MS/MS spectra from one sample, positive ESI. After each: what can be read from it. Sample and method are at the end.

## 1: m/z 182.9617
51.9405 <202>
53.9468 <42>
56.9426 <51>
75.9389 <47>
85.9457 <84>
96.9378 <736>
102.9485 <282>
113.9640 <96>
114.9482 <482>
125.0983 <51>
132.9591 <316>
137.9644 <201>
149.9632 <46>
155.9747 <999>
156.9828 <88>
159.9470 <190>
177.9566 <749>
Likely inorganic or metal-containing ion. RT = 0.0 min

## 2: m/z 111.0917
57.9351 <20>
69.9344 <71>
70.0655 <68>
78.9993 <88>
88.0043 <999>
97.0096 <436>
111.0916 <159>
Ion formula C6H11N2+; adduct and structure open. This scan alone may not settle the call. Much of the strong signal is not assigned to this ion. RT = 0.6 min

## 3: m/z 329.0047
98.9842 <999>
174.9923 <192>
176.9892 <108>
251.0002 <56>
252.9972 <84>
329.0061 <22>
Tentative composition C9H19Cl3O4P+. The selected precursor is its M+2 isotope peak. RT = 17.7 min

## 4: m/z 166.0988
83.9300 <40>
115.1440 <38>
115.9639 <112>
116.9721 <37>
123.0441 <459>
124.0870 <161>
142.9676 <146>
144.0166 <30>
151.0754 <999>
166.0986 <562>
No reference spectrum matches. No confident formula. RT = 18.1 min

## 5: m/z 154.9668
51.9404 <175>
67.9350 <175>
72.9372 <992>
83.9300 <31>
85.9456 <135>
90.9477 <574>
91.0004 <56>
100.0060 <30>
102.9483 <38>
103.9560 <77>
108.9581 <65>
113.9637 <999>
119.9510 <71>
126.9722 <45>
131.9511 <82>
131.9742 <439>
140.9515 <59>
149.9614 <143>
Likely inorganic or metal-containing ion. RT = 23.3 min

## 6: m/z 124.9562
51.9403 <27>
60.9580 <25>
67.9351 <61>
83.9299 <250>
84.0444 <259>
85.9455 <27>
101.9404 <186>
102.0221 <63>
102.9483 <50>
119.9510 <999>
Likely inorganic or metal-containing ion. RT = 23.3 min

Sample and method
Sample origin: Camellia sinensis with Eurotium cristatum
Time: day 2
Medium: 26% initial moisture
Setting: 30 C fermentation temperature
Title: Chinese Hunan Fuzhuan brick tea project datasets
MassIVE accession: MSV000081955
